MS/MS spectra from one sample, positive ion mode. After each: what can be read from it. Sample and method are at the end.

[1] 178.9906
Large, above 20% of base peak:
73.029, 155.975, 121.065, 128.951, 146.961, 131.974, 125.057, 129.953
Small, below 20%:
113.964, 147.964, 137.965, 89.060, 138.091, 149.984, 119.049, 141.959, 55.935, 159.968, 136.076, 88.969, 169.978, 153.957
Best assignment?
Likely inorganic or metal-containing ion. Confidence 0.65. RT 0.6 min.

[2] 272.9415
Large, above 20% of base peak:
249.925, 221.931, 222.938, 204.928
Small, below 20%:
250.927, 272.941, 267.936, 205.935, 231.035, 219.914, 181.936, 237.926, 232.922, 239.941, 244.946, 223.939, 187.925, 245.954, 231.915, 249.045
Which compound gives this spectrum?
Likely inorganic or metal-containing ion. Confidence 0.80. RT 0.7 min.

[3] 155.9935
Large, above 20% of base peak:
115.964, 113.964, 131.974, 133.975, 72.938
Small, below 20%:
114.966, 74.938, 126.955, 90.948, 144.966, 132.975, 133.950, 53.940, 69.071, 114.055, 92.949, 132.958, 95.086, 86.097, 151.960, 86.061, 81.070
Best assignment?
Unassigned. RT 0.6 min.

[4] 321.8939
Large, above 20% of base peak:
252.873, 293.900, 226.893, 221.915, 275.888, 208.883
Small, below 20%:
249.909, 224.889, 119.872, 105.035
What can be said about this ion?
Likely inorganic or metal-containing ion. Confidence 0.80. RT 0.7 min.

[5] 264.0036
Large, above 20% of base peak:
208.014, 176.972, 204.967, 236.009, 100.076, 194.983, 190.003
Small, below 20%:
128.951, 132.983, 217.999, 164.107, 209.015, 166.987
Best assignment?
Likely inorganic or metal-containing ion. Confidence 0.80. RT 0.6 min.

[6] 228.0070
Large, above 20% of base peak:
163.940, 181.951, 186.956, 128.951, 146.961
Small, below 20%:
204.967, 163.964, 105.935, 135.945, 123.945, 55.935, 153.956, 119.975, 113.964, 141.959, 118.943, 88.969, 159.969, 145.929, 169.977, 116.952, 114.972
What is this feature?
Likely inorganic or metal-containing ion. Confidence 0.80. RT 0.6 min.

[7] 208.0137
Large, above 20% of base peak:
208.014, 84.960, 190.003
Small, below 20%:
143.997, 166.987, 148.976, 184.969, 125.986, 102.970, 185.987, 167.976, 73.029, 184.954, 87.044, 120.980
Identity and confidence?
Losses from the precursor: H2O to 190.003, CH2O2 + H2O to 143.997. Fragments with one fitting formula: 73.029 C3H5O2+. RT 0.6 min.

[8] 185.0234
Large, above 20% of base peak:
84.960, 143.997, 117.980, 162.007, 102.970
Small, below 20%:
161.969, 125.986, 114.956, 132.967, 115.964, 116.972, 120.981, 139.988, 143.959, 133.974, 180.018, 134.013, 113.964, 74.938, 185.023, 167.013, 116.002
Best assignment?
Likely inorganic or metal-containing ion. Confidence 0.80. RT 0.7 min.

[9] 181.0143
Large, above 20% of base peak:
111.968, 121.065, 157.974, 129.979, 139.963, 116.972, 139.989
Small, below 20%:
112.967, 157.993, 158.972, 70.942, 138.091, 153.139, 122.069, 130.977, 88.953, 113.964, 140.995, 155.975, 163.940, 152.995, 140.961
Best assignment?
Likely inorganic or metal-containing ion. Confidence 0.80. RT 0.6 min.

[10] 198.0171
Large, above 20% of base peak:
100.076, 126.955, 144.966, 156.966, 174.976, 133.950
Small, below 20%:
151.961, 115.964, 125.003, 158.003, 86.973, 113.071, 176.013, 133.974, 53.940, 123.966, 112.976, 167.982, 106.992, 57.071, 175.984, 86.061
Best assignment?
Likely inorganic or metal-containing ion. Confidence 0.80. RT 0.6 min.

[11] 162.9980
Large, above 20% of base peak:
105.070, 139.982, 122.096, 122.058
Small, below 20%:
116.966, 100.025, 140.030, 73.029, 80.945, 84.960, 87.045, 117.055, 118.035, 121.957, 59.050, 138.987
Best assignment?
No confident match or formula. RT 0.6 min.

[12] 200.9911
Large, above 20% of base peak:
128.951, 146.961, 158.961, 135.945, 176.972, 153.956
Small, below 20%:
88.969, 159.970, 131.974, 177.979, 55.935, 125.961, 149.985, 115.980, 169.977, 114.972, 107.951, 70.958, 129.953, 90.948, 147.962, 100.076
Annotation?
Likely inorganic or metal-containing ion. Confidence 0.80. RT 0.7 min.

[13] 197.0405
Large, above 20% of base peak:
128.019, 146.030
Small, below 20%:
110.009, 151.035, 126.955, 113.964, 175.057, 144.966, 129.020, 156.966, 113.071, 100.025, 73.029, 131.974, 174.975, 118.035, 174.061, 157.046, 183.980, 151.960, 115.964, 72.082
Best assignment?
Reads as magnesium adduct ion (MgC6H9N2O4+). Confidence 0.82. RT 0.7 min.

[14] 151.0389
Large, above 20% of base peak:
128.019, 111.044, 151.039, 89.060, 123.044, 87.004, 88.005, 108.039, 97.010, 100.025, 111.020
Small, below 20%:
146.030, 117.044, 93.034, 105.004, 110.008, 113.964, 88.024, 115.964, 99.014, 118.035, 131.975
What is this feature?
Ion formula probably C8H7O3+. Much of the strong signal is not assigned to this ion. RT 0.6 min.

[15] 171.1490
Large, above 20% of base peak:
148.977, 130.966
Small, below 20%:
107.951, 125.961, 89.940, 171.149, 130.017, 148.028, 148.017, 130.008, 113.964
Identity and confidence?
Ion formula probably C9H19N2O+. Much of the strong signal is not assigned to this ion. RT 0.7 min.

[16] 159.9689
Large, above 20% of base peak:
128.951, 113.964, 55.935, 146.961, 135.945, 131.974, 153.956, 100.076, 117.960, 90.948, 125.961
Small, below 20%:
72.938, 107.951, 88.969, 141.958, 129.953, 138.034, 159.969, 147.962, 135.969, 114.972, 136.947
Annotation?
Likely inorganic or metal-containing ion. Confidence 0.80. RT 0.6 min.

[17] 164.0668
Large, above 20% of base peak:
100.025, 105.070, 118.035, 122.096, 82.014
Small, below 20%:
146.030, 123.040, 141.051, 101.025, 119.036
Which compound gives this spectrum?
Fragments with one fitting formula: 105.070 C8H9+. RT 0.7 min.

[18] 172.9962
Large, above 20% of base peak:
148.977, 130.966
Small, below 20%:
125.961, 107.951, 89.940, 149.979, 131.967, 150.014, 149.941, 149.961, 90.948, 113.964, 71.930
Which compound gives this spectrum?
Likely inorganic or metal-containing ion. Confidence 0.80. RT 0.6 min.

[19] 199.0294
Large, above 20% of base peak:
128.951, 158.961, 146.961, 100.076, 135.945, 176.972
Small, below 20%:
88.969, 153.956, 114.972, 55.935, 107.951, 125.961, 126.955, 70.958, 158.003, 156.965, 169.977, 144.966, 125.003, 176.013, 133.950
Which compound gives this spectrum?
Likely inorganic or metal-containing ion. Confidence 0.80. RT 0.6 min.

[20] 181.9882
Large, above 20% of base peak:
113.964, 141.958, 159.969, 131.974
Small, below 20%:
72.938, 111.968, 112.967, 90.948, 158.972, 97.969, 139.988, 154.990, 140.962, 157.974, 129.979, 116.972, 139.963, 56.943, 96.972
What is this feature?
Likely inorganic or metal-containing ion. Confidence 0.80. RT 0.6 min.

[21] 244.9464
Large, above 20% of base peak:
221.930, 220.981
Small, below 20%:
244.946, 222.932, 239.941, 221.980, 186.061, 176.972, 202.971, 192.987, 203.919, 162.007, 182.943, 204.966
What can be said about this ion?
Likely inorganic or metal-containing ion. Confidence 0.80. RT 0.7 min.

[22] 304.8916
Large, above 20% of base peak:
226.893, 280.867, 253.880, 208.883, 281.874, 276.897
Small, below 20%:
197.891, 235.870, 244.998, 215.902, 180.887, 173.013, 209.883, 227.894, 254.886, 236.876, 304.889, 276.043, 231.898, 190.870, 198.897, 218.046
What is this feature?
Likely inorganic or metal-containing ion. Confidence 0.80. RT 0.7 min.

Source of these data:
The study covers: Maribacter ulvicola strain DSM 15366, Algoriphagus sp. PR1, Zobellia uliginosa, Labrenzia sp. 011
Medium: marine broth
Extract: SPE with methanol steps (20, 50, 100%)
Study: SPE extracts of four marine bacteria cultured in marine broth
